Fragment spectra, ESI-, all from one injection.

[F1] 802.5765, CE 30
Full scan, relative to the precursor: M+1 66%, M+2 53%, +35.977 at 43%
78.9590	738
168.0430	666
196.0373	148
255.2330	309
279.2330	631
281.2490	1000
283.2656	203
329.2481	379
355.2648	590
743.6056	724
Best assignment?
C47H81NO7P-; most likely C47H82NO7P as [M-H]-. No structure assigned. Likely class: Glycerophospholipids. This scan alone may not settle the call. RT = 20.1 min.
Fragment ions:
78.9590: O3P-
168.0430: C4H11NO4P-
196.0373: C5H11NO5P-
255.2330: C16H31O2-
279.2330: C18H31O2-
281.2490: C18H33O2-
329.2481: C22H33O2-
355.2648: C24H35O2-

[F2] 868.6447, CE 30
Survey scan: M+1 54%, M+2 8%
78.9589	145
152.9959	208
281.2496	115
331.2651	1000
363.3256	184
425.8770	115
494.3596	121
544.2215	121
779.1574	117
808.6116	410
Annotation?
Probably PC O-40:4, C48H90NO7P, as [M+HCOO]-. This scan alone may not settle the call. RT = 20.2 min.
Fragment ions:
78.9589: O3P-
152.9959: C3H6O5P-
331.2651: C22H35O2-
494.3596: C29H50O6-•

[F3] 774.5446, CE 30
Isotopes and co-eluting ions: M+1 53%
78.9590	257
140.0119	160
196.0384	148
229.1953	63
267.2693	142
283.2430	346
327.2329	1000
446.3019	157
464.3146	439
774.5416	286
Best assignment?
Tentatively the lipid PE O-40:7 (C45H78NO7P, [M-H]-). RT = 20.2 min.
Fragment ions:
78.9590: O3P-
140.0119: C2H7NO4P-
196.0384: C5H11NO5P-
229.1953: C17H25-
267.2693: C18H35O-
283.2430: C21H31-
327.2329: C22H31O2-
464.3146: C23H47NO6P-
774.5416: C45H77NO7P- precursor

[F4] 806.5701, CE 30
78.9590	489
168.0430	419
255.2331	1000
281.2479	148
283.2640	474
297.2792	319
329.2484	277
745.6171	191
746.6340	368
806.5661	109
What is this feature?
Best ion formula, uncertain: C46H81NO8P-. Likely class: Glycerophospholipids. The spectrum may be mixed. RT = 20.2 min.
Fragment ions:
78.9590: O3P-
168.0430: C4H11NO4P-
255.2331: C16H31O2-
281.2479: C18H33O2-
283.2640: C18H35O2-
297.2792: C19H37O2-
329.2484: C22H33O2-
806.5661: C46H81NO8P- precursor

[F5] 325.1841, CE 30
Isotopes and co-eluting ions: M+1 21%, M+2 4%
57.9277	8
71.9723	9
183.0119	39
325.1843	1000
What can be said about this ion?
C18H29O3S-; most likely C18H30O3S as [M-H]-. No structure assigned. Likely class: Benzene and substituted derivatives. RT = 20.2 min.
Ranked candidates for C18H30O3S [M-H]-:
Dodecylbenzenesulfonic acid, CCCCCCCCCCCCc1ccc(S(=O)(=O)O)cc1 (0.30)
4-dodecan-3-ylbenzenesulfonic acid, CCCCCCCCCC(CC)c1ccc(S(=O)(=O)O)cc1 (0.11)
2-dodecylbenzenesulfonic acid, CCCCCCCCCCCCc1ccccc1S(=O)(=O)O (0.06)
something else (0.53)
Fragment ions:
183.0119: C8H7O3S-
325.1843: C18H29O3S- precursor

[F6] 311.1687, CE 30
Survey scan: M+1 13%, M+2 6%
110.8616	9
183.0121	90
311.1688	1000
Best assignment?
[M-H]- of C17H28O3S; a weak lead is C11-LAS, CCCCCCC(CCCC)c1ccc(S(=O)(=O)O)cc1 or something close to it. This scan alone may not settle the call. RT = 20.2 min.
Ranked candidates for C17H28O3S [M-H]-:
C11-LAS, CCCCCCC(CCCC)c1ccc(S(=O)(=O)O)cc1 (0.18)
4-undecan-3-ylbenzenesulfonic acid, CCCCCCCCC(CC)c1ccc(S(=O)(=O)O)cc1 (0.08)
4-undecylbenzenesulfonic acid, CCCCCCCCCCCc1ccc(S(=O)(=O)O)cc1 (0.03)
something else (0.71)
Fragment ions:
183.0121: C8H7O3S-
311.1688: C17H27O3S- precursor

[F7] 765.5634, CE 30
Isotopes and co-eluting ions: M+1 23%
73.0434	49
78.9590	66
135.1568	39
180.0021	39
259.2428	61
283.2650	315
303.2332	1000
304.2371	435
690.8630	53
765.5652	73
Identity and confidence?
Best ion formula, uncertain: C44H79NO7P-. RT = 20.2 min

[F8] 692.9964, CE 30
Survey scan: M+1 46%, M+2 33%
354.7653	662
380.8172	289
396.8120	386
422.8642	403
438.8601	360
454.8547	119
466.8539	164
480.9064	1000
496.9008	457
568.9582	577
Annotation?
Likely inorganic or metal-containing ion. RT = 20.2 min

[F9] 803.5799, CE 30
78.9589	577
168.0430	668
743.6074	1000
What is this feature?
Best ion formula, uncertain: C47H81NO7P-. The selected precursor is its M+1 isotope peak. The spectrum may be mixed. RT = 20.2 min

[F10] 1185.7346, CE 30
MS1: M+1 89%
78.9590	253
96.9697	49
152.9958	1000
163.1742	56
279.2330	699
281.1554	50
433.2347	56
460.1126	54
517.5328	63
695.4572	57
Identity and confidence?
C63H111O16P2-; most likely C63H112O16P2 as [M-H]-. No structure assigned. RT = 20.2 min.
Ranked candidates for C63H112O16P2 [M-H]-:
CCCCCC=CCC=CCCCCCCCC(=O)OCC(O)COP(=O)(O)OCC(O)COP(=O)(O)OCC(COC(=O)CCCCCCCC=CCC=CCCCCC)OC(=O)CCCCCCCC=CCC=CCCCCC (0.30)
1,2,2'-trilinoleoyl-,1'-monolysocardiolipin, CCCCCC=CCC=CCCCCCCCC(=O)OCC(COP(=O)(O)OCC(O)COP(=O)(O)OCC(CO)OC(=O)CCCCCCCC=CCC=CCCCCC)OC(=O)CCCCCCCC=CCC=CCCCCC (0.15)
something else (0.55)
Fragment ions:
78.9590: O3P-
96.9697: H2O4P-
152.9958: C3H6O5P-
279.2330: C18H31O2-
281.1554: C19H21O2-
433.2347: C21H38O7P-

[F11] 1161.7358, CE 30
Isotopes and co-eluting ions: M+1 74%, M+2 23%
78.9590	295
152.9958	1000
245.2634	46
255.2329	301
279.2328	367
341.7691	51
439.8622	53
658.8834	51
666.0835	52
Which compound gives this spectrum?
Best ion formula, uncertain: C61H111O16P2-. Likely class: Glycerophospholipids. RT = 20.3 min.
Ranked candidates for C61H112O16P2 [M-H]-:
CCCCCC=CCC=CCCCCCCCC(=O)OCC(O)COP(=O)(O)OCC(O)COP(=O)(O)OCC(COC(=O)CCCCCCCCCCCCCCC)OC(=O)CCCCCCCC=CCC=CCCCCC (0.06)
CCCCCC=CCC=CCCCCCCCC(=O)OCC(O)COP(=O)(O)OCC(O)COP(=O)(O)OCC(COC(=O)CCCCCCCC=CCC=CCCCCC)OC(=O)CCCCCCCCCCCCCCC (0.04)
something else (0.90)
Fragment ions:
78.9590: O3P-
152.9958: C3H6O5P-
255.2329: C16H31O2-
279.2328: C18H31O2-

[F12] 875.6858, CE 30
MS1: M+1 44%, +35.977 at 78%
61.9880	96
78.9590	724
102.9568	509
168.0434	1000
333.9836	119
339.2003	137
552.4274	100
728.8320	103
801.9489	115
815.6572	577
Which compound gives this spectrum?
Probably SM 42:1;O3, C47H95N2O7P, as [M+HCOO]-. RT = 20.3 min.
Fragment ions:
78.9590: O3P-
168.0434: C4H11NO4P-
552.4274: C32H58NO6-

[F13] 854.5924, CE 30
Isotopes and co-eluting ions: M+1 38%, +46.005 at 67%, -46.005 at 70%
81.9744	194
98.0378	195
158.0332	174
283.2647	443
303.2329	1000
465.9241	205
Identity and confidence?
Best ion formula, uncertain: C47H85NO10P-. Likely class: Glycerophospholipids. RT = 20.4 min.
Fragment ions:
283.2647: C18H35O2-
303.2329: C20H31O2-

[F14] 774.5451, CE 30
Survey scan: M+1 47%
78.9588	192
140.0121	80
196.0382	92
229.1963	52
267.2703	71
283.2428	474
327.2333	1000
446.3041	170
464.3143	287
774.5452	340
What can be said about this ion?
Tentatively the lipid PE O-40:7 (C45H78NO7P, [M-H]-). RT = 20.4 min.
Fragment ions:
78.9588: O3P-
140.0121: C2H7NO4P-
196.0382: C5H11NO5P-
229.1963: C17H25-
283.2428: C21H31-
327.2333: C22H31O2-
446.3041: C23H45NO5P-
464.3143: C23H47NO6P-
774.5452: C45H77NO7P- precursor

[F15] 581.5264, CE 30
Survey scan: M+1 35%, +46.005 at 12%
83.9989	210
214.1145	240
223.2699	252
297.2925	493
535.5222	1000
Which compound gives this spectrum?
Ion formula C35H69N2O4-; adduct and structure open. RT = 20.4 min

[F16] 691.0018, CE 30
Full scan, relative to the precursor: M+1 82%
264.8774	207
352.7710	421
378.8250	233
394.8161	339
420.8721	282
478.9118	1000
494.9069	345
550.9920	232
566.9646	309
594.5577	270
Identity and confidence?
Likely inorganic or metal-containing ion. RT = 20.4 min

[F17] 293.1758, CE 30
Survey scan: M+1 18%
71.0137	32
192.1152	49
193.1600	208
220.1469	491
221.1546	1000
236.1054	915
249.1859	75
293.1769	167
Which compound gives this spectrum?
[M-H]- of C17H26O4; probably CC(C)(C)C1=CC(O)(CCC(=O)O)C=C(C(C)(C)C)C1=O or a near isomer. Likely class: Prenol lipids. RT = 20.4 min.
Ranked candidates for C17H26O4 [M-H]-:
CC(C)(C)C1=CC(O)(CCC(=O)O)C=C(C(C)(C)C)C1=O (0.46)
something else (0.54)
Fragment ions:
193.1600: C13H21O-
220.1469: C14H20O2-•
221.1546: C14H21O2- (loss of C3H4O2)
236.1054: C13H16O4-•
249.1859: C16H25O2- (loss of CO2)
293.1769: C17H25O4- precursor

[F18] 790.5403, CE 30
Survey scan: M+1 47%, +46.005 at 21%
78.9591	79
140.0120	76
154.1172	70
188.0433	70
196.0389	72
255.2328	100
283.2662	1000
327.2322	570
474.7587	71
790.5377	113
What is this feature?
Ion formula C45H77NO8P-; adduct and structure open. RT = 20.4 min

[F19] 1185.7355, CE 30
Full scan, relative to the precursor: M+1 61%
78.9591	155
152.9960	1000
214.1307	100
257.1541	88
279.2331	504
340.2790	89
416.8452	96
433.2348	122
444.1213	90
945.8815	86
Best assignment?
Best ion formula, uncertain: C63H111O16P2-. RT = 20.5 min.
Ranked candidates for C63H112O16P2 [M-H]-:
CCCCCC=CCC=CCCCCCCCC(=O)OCC(O)COP(=O)(O)OCC(O)COP(=O)(O)OCC(COC(=O)CCCCCCCC=CCC=CCCCCC)OC(=O)CCCCCCCC=CCC=CCCCCC (0.30)
1,2,2'-trilinoleoyl-,1'-monolysocardiolipin, CCCCCC=CCC=CCCCCCCCC(=O)OCC(COP(=O)(O)OCC(O)COP(=O)(O)OCC(CO)OC(=O)CCCCCCCC=CCC=CCCCCC)OC(=O)CCCCCCCC=CCC=CCCCCC (0.15)
something else (0.55)
Fragment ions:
78.9591: O3P-
152.9960: C3H6O5P-
257.1541: C17H21O2-
279.2331: C18H31O2-
433.2348: C21H38O7P-

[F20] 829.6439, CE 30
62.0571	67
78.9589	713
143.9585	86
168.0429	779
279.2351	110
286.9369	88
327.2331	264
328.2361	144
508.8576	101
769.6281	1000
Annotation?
Ion formula C46H90N2O8P-; adduct and structure open. The spectrum may be mixed. RT = 20.5 min.
Fragment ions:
78.9589: O3P-
168.0429: C4H11NO4P-
327.2331: C22H31O2-

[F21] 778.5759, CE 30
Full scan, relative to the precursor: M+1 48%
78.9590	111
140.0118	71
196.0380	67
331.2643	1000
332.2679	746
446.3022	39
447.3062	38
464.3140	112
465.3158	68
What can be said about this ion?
Tentatively the lipid PE O-40:5 (C45H82NO7P, [M-H]-). RT = 20.5 min.
Fragment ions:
78.9590: O3P-
140.0118: C2H7NO4P-
196.0380: C5H11NO5P-
331.2643: C22H35O2-
464.3140: C23H47NO6P-

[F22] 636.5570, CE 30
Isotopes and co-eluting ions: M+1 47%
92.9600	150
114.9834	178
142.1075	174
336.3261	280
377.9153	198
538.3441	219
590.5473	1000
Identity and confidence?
Best ion formula, uncertain: C39H74NO5-. RT = 20.5 min

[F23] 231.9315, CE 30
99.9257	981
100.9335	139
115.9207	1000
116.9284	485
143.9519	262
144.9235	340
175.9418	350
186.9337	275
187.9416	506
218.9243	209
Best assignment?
Likely inorganic or metal-containing ion. RT = 20.5 min

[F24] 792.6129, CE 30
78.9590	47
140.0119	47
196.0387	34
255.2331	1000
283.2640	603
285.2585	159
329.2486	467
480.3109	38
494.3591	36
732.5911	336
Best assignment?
Tentatively the lipid PC O-34:0 (C42H86NO7P, [M+HCOO]-). The spectrum may be mixed. RT = 20.5 min.
Fragment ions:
78.9590: O3P-
140.0119: C2H7NO4P-
255.2331: C16H31O2-
283.2640: C18H35O2-
285.2585: C21H33-
329.2486: C22H33O2-
732.5911: C41H83NO7P- (loss of C2H4O2)

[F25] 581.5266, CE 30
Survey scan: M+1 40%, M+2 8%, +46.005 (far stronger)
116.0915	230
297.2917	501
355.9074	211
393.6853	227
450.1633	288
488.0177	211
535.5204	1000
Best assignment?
Best ion formula, uncertain: C35H69N2O4-. Likely class: Fatty Acyls. RT = 20.5 min.
Fragment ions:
297.2917: C18H37N2O-
535.5204: C34H67N2O2- (loss of CH2O2)

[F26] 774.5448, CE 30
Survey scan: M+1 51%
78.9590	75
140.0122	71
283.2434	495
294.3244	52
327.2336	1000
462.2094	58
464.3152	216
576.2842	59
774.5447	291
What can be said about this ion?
Tentatively the lipid PE O-40:7 (C45H78NO7P, [M-H]-). RT = 20.5 min.
Fragment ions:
78.9590: O3P-
140.0122: C2H7NO4P-
283.2434: C21H31-
327.2336: C22H31O2-
464.3152: C23H47NO6P-
774.5447: C45H77NO7P- precursor

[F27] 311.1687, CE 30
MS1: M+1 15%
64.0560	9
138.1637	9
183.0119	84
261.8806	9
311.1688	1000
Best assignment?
Best ion formula, uncertain: C17H27O3S-. RT = 20.6 min.
Ranked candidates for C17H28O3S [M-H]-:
C11-LAS, CCCCCCC(CCCC)c1ccc(S(=O)(=O)O)cc1 (0.30)
4-undecan-3-ylbenzenesulfonic acid, CCCCCCCCC(CC)c1ccc(S(=O)(=O)O)cc1 (0.05)
something else (0.65)
Fragment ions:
183.0119: C8H7O3S-
311.1688: C17H27O3S- precursor

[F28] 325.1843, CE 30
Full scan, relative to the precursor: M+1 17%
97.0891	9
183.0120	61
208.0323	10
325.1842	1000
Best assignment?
Best ion formula, uncertain: C18H29O3S-. RT = 20.6 min.
Ranked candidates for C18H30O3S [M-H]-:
Dodecylbenzenesulfonic acid, CCCCCCCCCCCCc1ccc(S(=O)(=O)O)cc1 (0.30)
4-dodecan-3-ylbenzenesulfonic acid, CCCCCCCCCC(CC)c1ccc(S(=O)(=O)O)cc1 (0.04)
something else (0.66)
Fragment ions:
183.0120: C8H7O3S-
325.1842: C18H29O3S- precursor

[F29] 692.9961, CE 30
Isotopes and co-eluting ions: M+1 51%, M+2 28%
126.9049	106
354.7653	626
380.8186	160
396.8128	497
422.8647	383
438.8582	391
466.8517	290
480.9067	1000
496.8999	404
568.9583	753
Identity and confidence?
Likely inorganic or metal-containing ion. RT = 20.6 min

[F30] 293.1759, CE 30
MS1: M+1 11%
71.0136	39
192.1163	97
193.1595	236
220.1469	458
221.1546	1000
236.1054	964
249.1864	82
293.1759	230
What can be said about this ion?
[M-H]- of C17H26O4; probably CC(C)(C)C1=CC(O)(CCC(=O)O)C=C(C(C)(C)C)C1=O or a near isomer. Likely class: Prenol lipids. RT = 20.6 min.
Ranked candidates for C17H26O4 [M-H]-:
CC(C)(C)C1=CC(O)(CCC(=O)O)C=C(C(C)(C)C)C1=O (0.46)
something else (0.54)
Fragment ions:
193.1595: C13H21O-
220.1469: C14H20O2-•
221.1546: C14H21O2- (loss of C3H4O2)
236.1054: C13H16O4-•
249.1864: C16H25O2- (loss of CO2)
293.1759: C17H25O4- precursor

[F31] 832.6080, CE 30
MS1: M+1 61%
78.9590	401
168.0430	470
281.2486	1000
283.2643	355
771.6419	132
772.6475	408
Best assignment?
Tentatively the lipid PC 36:1 (C44H86NO8P, [M+HCOO]-). RT = 20.6 min.
Fragment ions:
78.9590: O3P-
168.0430: C4H11NO4P-
281.2486: C18H33O2-
283.2643: C18H35O2-

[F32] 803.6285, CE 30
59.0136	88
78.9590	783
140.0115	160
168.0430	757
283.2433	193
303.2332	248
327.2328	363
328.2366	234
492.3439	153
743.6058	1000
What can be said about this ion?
C44H88N2O8P-; most likely C43H87N2O6P as [M+HCOO]-. No structure assigned. The spectrum may be mixed. RT = 20.7 min.
Fragment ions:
59.0136: C2H3O2-
78.9590: O3P-
140.0115: C2H7NO4P-
168.0430: C4H11NO4P-
283.2433: C21H31-
303.2332: C20H31O2-
327.2328: C22H31O2-
743.6058: C42H84N2O6P- (loss of C2H4O2)

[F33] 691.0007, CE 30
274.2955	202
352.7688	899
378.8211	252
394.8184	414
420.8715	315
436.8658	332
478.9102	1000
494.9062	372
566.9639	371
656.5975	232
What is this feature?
Likely inorganic or metal-containing ion. RT = 20.7 min

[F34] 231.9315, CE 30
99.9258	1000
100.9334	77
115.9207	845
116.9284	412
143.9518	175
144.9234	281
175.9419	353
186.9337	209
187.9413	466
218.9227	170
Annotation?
Likely inorganic or metal-containing ion. RT = 20.7 min

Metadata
Acquired on: Thermo Q Exactive Orbitrap
Sample metadata: run type: pooled QC; method: negative mode; chromatography: Reversed phase; Imtakt Cadenza CD-C18 (150 x 2.1mm, 3um); genotype: WT; material: Heart; sample source: Heart
Title: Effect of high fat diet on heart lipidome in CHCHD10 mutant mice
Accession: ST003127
